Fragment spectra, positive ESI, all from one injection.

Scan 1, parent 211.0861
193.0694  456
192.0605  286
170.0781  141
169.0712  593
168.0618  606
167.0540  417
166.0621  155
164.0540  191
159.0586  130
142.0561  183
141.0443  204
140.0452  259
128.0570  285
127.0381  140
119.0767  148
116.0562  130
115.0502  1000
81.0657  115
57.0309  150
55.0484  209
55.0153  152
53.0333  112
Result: Ion formula C13H11N2O+; adduct and structure open. This scan alone may not settle the call. Some main peaks are unassigned, so the spectrum may be mixed. Retention time: 2.0 min.

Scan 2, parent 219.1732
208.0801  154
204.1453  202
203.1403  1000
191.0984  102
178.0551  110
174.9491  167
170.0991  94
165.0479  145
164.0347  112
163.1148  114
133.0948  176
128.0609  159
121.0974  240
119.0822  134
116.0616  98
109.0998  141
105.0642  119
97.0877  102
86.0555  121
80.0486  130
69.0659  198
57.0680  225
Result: Formula: undetermined. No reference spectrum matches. Retention time: 1.8 min.

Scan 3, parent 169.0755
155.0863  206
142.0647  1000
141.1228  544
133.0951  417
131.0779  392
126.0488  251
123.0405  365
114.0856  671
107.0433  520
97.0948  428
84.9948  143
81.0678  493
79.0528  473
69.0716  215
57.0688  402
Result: Losses from the precursor: HCN to 142.0647. Fragments with one fitting formula: 57.0688 C4H9+. Formula: undetermined. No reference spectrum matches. Retention time: 1.9 min.

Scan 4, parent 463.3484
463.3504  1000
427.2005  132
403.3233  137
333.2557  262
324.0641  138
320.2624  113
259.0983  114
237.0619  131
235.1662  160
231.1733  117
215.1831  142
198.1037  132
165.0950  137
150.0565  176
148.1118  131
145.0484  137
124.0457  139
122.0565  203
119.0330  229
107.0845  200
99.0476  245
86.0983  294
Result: Ion formula probably C25H48N2NaO4+. Another ion of the same compound would help confirm this. Retention time: 2.0 min.

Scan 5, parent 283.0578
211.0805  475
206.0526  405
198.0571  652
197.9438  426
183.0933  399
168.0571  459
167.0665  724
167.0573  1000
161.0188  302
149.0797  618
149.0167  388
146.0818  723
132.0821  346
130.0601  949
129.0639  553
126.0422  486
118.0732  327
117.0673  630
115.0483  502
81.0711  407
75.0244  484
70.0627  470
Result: Fragments with one fitting formula: 115.0483 C4H7N2O2+, 81.0711 C6H9+. Formula: undetermined. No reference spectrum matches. Retention time: 1.8 min.

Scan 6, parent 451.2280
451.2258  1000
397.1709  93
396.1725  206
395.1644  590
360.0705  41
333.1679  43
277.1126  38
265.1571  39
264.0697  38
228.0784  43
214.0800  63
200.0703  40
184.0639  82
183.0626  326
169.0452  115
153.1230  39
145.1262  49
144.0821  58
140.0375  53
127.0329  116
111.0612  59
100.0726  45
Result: Ion C22H36NaO8+, likely [M+Na]+ of C22H36O8; structure open. Another ion of the same compound would help confirm this. Estimated probability 0.83. Retention time: 1.8 min.
Peak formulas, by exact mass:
m/z 153.1230 C8H18NaO+
m/z 169.0452 C6H10NaO4+
m/z 183.0626 C7H12NaO4+
m/z 265.1571 C19H21O+ (loss of C3H15NaO7)
m/z 395.1644 C18H28NaO8+ (loss of C4H8)
m/z 451.2258 precursor

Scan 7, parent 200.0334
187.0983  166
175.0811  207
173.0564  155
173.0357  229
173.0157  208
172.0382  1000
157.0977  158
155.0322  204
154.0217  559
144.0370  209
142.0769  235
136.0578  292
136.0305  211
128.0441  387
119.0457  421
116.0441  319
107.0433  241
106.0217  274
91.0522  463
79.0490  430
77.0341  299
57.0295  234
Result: Ion formula C11H6NO3+; adduct and structure open. This scan alone may not settle the call. Some main peaks are unassigned, so the spectrum may be mixed. Retention time: 1.6 min.

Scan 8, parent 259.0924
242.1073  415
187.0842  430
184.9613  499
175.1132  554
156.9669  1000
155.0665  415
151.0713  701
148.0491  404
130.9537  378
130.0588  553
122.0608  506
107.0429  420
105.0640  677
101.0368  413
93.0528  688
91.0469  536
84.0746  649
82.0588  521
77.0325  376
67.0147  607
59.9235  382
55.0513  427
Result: Fragments with one fitting formula: 105.0640 C3H9N2O2+, 93.0528 C3H9O3+. Formula: undetermined. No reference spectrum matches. Retention time: 1.6 min.

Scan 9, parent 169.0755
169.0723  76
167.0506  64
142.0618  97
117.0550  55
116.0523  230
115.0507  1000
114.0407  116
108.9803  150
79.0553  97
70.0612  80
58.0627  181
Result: Ion formula C11H9N2+; adduct and structure open. This scan alone may not settle the call. Some main peaks are unassigned, so the spectrum may be mixed. Retention time: 1.9 min.

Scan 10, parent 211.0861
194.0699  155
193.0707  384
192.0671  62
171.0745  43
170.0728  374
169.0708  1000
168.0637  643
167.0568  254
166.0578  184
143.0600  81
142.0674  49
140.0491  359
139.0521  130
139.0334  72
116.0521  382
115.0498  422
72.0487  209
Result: Ion formula C13H11N2O+; adduct and structure open. This scan alone may not settle the call. Some main peaks are unassigned, so the spectrum may be mixed. Retention time: 1.9 min.

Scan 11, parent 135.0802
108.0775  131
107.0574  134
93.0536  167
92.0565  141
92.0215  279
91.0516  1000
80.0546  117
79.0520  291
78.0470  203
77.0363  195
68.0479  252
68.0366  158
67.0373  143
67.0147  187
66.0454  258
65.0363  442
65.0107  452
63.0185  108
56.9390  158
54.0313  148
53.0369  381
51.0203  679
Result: Ion formula probably C9H11O+. Some main peaks are unassigned, so the spectrum may be mixed. Retention time: 1.6 min.

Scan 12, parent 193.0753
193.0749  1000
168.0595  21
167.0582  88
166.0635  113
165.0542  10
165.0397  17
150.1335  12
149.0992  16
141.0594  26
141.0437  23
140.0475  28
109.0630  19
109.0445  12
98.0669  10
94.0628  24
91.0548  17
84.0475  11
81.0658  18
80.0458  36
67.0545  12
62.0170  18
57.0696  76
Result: Ion formula probably C13H9N2+. Retention time: 1.9 min.

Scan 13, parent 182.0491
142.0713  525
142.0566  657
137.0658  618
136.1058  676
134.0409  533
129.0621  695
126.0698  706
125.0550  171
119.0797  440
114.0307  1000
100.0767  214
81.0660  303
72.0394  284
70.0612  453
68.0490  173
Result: Fragments with one fitting formula: 100.0767 C5H10NO+. Formula: undetermined. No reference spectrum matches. Retention time: 1.7 min.

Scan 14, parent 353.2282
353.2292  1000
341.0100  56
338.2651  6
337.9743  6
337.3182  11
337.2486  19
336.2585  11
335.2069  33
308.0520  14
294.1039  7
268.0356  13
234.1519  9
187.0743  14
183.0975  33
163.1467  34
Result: Ion formula probably C18H34NaO5+. This scan alone may not settle the call. Retention time: 1.9 min.

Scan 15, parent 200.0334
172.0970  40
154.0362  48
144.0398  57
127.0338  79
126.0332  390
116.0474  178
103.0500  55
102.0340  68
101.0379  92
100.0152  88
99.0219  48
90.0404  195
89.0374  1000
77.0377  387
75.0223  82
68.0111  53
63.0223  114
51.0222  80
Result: Ion C11H6NO3+, likely [M+H]+ of C11H5NO3; structure open. Retention time: 1.6 min.

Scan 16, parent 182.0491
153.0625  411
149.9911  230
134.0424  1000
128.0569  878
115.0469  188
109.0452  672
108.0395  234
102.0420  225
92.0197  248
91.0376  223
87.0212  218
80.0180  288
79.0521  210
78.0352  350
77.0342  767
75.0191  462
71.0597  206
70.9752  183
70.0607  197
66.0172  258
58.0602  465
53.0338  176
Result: Ion formula probably C6H8N5S+. Some main peaks are unassigned, so the spectrum may be mixed. Retention time: 1.7 min.

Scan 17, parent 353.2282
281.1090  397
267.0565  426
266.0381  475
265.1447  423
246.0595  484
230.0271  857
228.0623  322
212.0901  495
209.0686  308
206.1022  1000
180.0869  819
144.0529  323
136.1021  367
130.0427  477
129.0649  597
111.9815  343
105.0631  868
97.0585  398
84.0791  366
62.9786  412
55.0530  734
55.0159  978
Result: Fragments with one fitting formula: 84.0791 C5H10N+, 55.0530 C4H7+. Formula: undetermined. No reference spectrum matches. Retention time: 1.7 min.

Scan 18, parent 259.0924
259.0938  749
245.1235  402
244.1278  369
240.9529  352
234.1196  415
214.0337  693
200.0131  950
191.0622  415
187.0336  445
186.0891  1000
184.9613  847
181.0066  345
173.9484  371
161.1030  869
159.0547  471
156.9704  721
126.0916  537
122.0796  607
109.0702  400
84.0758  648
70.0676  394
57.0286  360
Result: Losses from the precursor: C2H7N to 214.0337. Fragments with one fitting formula: 122.0796 C4H12NO3+. Formula: undetermined. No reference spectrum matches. Retention time: 1.6 min.

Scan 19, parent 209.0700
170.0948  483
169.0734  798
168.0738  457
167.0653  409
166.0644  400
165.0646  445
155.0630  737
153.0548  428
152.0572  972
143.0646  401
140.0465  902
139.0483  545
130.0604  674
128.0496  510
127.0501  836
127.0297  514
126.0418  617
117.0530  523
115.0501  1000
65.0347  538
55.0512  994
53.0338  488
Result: Ion formula probably C13H9N2O+. This scan alone may not settle the call. Some main peaks are unassigned, so the spectrum may be mixed. Retention time: 1.8 min.

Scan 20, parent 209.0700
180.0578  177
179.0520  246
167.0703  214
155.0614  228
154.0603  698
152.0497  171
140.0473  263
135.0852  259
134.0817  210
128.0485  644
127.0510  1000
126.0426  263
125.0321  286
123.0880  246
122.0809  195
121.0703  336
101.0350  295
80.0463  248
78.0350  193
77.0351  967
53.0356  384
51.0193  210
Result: Ion formula probably C13H9N2O+. Some main peaks are unassigned, so the spectrum may be mixed. Retention time: 1.7 min.

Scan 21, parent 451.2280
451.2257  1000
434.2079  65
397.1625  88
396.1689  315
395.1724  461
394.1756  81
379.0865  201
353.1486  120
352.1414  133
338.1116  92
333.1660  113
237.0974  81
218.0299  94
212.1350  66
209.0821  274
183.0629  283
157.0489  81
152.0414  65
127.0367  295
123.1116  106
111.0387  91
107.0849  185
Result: Ion formula C22H36NaO8+; adduct and structure open. Another ion of the same compound would help confirm this. Retention time: 1.8 min.

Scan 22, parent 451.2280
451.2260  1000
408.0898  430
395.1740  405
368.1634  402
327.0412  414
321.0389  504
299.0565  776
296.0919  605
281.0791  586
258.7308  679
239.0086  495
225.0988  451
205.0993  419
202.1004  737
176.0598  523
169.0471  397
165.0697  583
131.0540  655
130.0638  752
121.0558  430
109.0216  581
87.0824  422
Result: Ion formula C22H36NaO8+; adduct and structure open. Another ion of the same compound would help confirm this. Some main peaks are unassigned, so the spectrum may be mixed. Retention time: 1.9 min.

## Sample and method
Species: Antarctic bacteria
Instrument: Agilent QTOF
Study: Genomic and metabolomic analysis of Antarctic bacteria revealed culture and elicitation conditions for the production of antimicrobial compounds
Tags: Metabolome, Antarctic, Bacteria
Repository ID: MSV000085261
